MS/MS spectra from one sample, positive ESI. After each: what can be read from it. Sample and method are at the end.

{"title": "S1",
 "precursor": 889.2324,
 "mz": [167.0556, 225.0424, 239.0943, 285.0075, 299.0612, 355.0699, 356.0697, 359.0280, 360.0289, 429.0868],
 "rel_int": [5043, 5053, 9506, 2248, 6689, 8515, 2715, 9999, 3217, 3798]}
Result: Reads as siloxane background ion. tR 9.9 min.

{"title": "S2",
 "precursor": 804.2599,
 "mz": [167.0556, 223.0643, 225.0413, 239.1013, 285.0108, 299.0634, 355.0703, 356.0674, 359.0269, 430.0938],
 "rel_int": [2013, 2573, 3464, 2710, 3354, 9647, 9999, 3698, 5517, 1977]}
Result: Reads as siloxane background ion. tR 10.0 min.

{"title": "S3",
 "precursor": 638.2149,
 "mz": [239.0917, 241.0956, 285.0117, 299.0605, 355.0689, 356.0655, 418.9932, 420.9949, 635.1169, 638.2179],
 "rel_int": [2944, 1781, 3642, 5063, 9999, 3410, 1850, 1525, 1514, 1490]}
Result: Reads as siloxane background ion. This scan alone may not settle the call. tR 10.1 min.

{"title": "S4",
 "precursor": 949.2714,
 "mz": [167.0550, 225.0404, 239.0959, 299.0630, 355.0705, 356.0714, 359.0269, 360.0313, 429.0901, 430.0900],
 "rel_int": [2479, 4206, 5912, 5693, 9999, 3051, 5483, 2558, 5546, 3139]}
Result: Reads as siloxane background ion. tR 10.2 min.

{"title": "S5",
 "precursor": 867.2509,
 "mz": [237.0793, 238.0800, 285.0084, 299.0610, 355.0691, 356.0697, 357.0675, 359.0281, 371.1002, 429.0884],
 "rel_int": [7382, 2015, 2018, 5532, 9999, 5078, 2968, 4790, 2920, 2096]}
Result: Reads as siloxane background ion. tR 10.3 min.

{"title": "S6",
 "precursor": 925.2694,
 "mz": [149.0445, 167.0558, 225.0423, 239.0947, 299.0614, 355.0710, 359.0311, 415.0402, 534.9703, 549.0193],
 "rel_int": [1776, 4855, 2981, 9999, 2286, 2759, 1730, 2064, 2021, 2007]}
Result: Reads as siloxane background ion. tR 10.5 min.

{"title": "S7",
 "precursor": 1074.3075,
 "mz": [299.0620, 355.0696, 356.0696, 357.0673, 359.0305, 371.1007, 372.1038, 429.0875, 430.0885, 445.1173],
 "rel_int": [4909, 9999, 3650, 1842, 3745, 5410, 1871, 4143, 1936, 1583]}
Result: Reads as siloxane background ion. tR 11.1 min.

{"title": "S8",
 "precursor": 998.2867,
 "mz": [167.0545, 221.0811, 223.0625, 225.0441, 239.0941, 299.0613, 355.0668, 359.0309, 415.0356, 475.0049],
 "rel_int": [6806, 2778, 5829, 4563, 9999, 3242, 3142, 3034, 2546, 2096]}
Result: Reads as siloxane background ion. tR 11.2 min.

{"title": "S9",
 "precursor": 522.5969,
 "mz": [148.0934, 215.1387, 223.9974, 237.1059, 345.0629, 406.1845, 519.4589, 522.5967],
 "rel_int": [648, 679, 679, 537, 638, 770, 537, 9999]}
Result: Tentative composition C36H76N+. tR 11.4 min.

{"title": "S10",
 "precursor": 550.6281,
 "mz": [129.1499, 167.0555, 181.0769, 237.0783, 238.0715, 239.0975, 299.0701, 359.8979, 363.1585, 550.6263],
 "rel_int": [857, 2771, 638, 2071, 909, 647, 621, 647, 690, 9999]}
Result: Tentative composition C38H80N+. tR 11.9 min.

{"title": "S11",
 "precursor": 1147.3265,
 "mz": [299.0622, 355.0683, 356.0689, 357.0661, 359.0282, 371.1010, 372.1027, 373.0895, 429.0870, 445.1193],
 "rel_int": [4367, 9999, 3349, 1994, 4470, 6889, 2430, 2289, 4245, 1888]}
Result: Reads as siloxane background ion. tR 12.1 min.

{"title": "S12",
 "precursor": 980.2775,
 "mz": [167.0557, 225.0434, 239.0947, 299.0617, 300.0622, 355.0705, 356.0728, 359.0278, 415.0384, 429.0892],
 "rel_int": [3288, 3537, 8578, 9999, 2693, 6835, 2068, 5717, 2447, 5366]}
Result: Reads as siloxane background ion. tR 12.2 min.

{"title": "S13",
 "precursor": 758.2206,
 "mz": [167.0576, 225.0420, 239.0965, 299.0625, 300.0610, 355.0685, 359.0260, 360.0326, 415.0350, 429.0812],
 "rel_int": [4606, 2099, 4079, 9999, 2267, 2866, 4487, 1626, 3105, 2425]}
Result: Reads as siloxane background ion. tR 12.6 min.

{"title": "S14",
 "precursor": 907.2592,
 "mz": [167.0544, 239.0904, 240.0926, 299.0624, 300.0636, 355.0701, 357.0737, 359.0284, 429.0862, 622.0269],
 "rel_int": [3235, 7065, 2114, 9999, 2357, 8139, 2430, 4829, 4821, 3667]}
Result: Reads as siloxane background ion. tR 12.8 min.

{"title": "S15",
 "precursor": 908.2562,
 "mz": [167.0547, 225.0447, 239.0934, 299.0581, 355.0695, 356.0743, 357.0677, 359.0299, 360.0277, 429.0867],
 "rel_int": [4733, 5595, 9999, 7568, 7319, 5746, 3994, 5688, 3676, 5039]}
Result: Reads as siloxane background ion. tR 12.9 min.

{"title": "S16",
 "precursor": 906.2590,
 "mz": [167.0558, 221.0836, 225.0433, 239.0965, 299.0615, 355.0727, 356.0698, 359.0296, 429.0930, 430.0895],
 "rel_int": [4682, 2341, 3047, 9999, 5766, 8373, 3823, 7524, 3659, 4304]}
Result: Reads as siloxane background ion. tR 13.0 min.

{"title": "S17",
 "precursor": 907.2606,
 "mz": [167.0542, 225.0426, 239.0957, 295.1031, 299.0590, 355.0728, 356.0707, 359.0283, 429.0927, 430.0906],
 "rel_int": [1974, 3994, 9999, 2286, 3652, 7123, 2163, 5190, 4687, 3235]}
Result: Reads as siloxane background ion. tR 13.4 min.

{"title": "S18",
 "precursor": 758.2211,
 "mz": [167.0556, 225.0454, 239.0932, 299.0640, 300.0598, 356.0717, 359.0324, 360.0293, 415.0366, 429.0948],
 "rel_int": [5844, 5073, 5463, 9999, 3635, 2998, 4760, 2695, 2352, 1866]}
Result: Reads as siloxane background ion. tR 13.8 min.

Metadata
Instrument: maXis
Run type: blank
Method: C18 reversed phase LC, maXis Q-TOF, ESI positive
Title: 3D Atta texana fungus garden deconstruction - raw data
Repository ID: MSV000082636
